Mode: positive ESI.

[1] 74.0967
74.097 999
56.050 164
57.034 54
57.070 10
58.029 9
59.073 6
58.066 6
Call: Tentative composition C4H12N+. Eluted at 9.0 min.

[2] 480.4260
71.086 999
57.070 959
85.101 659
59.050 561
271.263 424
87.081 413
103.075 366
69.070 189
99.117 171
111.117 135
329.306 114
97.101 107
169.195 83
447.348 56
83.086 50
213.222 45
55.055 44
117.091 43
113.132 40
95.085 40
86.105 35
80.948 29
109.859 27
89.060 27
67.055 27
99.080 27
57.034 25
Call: Likely formula C26H54O6 ([M+NH4]+, ion C26H58NO6+). Eluted at 9.0 min.
Structure candidates for C26H54O6 [M+NH4]+, most likely first: CCCCCCCCCCCCOCCOCC(C)OCC(C)OCC(C)OCC(C)O (in silico) 0.12 | not listed 0.88
Peak formulas, by exact mass: 55.055: C4H7+ | 57.070: C4H9+ | 59.050: C3H7O+ | 69.070: C5H9+ | 71.086: C5H11+ | 83.086: C6H11+ | 85.101: C6H13+ | 87.081: C5H11O+ | 97.101: C7H13+ | 99.117: C7H15+ | 103.075: C5H11O2+ | 111.117: C8H15+ | 113.132: C8H17+ | 117.091: C6H13O2+ | 169.195: C12H25+ | 213.222: C14H29O+

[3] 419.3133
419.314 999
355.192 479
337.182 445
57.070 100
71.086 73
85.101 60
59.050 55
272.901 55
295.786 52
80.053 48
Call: Likely formula C24H44O4 ([M+Na]+, ion C24H44NaO4+). Eluted at 9.0 min.

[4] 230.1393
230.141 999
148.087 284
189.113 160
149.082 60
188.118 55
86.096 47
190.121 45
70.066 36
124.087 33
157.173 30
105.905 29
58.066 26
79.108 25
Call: Ion formula C12H16N5+; adduct and structure open. This scan alone may not settle the call. Eluted at 9.0 min.
Peak formulas, by exact mass: 58.066: C3H8N+ | 70.066: C4H8N+ | 86.096: C5H12N+ | 124.087: C6H10N3+ | 148.087: C8H10N3+ | 149.082: C7H9N4+ | 188.118: C11H14N3+ | 189.113: C10H13N4+ | 190.121: C10H14N4+• | 230.141: C12H16N5+ precursor

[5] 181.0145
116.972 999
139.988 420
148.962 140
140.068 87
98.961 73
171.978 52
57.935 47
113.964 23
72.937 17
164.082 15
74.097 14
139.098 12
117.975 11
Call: Reads as inorganic or metal-containing ion. Eluted at 9.0 min.

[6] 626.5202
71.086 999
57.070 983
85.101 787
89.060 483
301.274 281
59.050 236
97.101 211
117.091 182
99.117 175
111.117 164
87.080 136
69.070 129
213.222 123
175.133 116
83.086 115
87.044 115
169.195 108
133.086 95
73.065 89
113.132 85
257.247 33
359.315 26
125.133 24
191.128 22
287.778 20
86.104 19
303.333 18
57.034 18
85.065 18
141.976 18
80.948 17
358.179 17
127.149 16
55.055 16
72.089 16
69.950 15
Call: Tentatively CCCCCCCCCCCCCCOCC(C)OCC(C)OCC(C)OCCOCCOCCOCCOCCO or a related isomer (C33H68O9, [M+NH4]+). Class: Organooxygen compounds. Eluted at 9.0 min.
Peak formulas, by exact mass: 57.070: C4H9+ | 59.050: C3H7O+ | 69.070: C5H9+ | 71.086: C5H11+ | 73.065: C4H9O+ | 83.086: C6H11+ | 85.101: C6H13+ | 87.044: C4H7O2+ | 87.080: C5H11O+ | 97.101: C7H13+ | 99.117: C7H15+ | 111.117: C8H15+ | 113.132: C8H17+ | 117.091: C6H13O2+ | 169.195: C12H25+ | 175.133: C9H19O3+ | 213.222: C14H29O+ | 301.274: C18H37O3+

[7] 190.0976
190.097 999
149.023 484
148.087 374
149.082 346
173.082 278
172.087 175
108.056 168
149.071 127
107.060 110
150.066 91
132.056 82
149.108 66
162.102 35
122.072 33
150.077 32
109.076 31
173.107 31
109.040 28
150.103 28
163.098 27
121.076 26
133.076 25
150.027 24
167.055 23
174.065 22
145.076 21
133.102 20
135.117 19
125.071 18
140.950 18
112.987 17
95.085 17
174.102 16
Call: Likely formula C10H11N3O ([M+H]+, ion C10H12N3O+). Eluted at 9.0 min.

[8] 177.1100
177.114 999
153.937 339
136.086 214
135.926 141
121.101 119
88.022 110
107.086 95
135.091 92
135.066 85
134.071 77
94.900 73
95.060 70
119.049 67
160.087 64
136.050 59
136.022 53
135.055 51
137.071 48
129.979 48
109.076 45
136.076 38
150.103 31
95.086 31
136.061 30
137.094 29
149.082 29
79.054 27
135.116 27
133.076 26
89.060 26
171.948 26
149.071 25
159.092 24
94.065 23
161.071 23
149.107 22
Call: Low-mass fragments fit 109.076 C6H9N2+, 95.060 C5H7N2+, 94.065 C6H8N+. Eluted at 9.0 min.

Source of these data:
Species: Escherichia coli
MS platform: Q Exactive
Preparation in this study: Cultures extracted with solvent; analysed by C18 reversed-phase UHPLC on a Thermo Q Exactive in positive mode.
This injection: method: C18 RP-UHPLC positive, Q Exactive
Dataset: cheese cultures - Jan 2018
Tags: cheese, bacteria, fungi, untargeted
Repository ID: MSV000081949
